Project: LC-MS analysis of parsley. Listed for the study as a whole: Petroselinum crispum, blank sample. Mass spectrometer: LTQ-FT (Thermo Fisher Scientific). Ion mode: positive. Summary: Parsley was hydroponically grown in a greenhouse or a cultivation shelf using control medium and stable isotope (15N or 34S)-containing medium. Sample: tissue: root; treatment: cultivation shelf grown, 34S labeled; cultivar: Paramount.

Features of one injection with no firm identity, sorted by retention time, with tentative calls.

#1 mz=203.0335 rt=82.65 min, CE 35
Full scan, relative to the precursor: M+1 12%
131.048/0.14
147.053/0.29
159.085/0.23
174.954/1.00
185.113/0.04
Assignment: Composition C11H7O4+; not identified further. This scan alone may not settle the call. Much of the strong signal is not assigned to this ion.

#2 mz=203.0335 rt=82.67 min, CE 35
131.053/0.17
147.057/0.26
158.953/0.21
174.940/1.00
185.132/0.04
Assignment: Composition C11H7O4+; not identified further. This scan alone may not settle the call. Much of the strong signal is not assigned to this ion. The spectrum may be mixed.

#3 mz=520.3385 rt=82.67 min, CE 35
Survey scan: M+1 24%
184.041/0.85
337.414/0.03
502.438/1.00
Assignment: Tentative composition C26H51NO7P+. This scan alone may not settle the call. Much of the strong signal is not assigned to this ion.

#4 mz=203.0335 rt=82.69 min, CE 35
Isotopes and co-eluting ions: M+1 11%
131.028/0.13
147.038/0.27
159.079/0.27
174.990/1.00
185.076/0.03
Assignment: Composition C11H7O4+; not identified further. This scan alone may not settle the call. Much of the strong signal is not assigned to this ion.

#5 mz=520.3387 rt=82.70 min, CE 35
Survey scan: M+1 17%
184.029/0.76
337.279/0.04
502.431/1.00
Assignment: Tentative composition C26H51NO7P+. Much of the strong signal is not assigned to this ion.

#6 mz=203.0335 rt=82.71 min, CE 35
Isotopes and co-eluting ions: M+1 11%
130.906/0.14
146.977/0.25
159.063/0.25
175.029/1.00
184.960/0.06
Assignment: Composition C11H7O4+; not identified further. This scan alone may not settle the call. Much of the strong signal is not assigned to this ion.

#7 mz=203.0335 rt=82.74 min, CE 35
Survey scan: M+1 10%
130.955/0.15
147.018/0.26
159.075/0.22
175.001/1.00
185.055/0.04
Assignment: Composition C11H7O4+; not identified further. This scan alone may not settle the call. Much of the strong signal is not assigned to this ion.

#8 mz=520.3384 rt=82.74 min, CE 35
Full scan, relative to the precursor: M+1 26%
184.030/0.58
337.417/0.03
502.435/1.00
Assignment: Tentative composition C26H51NO7P+. This scan alone may not settle the call. Much of the strong signal is not assigned to this ion.

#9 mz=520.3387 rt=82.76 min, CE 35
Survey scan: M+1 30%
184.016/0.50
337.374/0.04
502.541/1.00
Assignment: Tentative composition C26H51NO7P+. This scan alone may not settle the call. Much of the strong signal is not assigned to this ion.

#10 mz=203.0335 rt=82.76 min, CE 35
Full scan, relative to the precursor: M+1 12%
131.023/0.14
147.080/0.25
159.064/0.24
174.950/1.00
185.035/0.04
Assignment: Composition C11H7O4+; not identified further. This scan alone may not settle the call. Much of the strong signal is not assigned to this ion.

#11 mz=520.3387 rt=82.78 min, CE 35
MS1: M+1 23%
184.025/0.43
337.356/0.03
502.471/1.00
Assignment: Tentative composition C26H51NO7P+. Much of the strong signal is not assigned to this ion.

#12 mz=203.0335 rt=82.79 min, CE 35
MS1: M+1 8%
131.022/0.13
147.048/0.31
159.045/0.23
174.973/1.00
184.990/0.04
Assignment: Composition C11H7O4+; not identified further. This scan alone may not settle the call. Much of the strong signal is not assigned to this ion.

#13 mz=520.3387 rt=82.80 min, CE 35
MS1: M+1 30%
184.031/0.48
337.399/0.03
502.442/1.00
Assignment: Tentative composition C26H51NO7P+. This scan alone may not settle the call. Much of the strong signal is not assigned to this ion.

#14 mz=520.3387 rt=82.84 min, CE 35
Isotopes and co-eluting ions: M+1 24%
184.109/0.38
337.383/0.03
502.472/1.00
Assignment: Tentative composition C26H51NO7P+. This scan alone may not settle the call. Much of the strong signal is not assigned to this ion.

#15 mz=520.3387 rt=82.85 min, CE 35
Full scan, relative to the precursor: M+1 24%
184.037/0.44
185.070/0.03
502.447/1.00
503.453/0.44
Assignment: Tentative composition C26H51NO7P+. This scan alone may not settle the call. Much of the strong signal is not assigned to this ion.

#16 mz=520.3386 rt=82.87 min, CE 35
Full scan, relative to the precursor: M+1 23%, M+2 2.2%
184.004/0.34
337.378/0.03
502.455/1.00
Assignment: Tentative composition C26H51NO7P+. This scan alone may not settle the call. Much of the strong signal is not assigned to this ion.

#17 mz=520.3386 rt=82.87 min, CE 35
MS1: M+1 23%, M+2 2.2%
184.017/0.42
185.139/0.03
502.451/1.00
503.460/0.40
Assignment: Tentative composition C26H51NO7P+. This scan alone may not settle the call. Much of the strong signal is not assigned to this ion.

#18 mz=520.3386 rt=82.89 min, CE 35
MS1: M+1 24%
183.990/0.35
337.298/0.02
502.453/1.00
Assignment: Tentative composition C26H51NO7P+. This scan alone may not settle the call. Much of the strong signal is not assigned to this ion.

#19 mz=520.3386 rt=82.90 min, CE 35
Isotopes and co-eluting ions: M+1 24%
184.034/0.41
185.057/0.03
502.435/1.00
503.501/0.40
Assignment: Tentative composition C26H51NO7P+. This scan alone may not settle the call. Much of the strong signal is not assigned to this ion.
